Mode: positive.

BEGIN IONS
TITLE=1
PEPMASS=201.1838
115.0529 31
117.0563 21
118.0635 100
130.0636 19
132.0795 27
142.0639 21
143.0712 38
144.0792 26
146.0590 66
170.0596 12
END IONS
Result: Tentative composition C12H25O2+. Much of the strong signal is not assigned to this ion. Eluted at 1.7 min.

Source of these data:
Source: Xenorhabdus
Mass spectrometer: impact
Preparation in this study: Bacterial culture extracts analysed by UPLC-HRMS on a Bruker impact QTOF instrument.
Project: Xenorhabdus Photorhabdus GoetheUni
Repository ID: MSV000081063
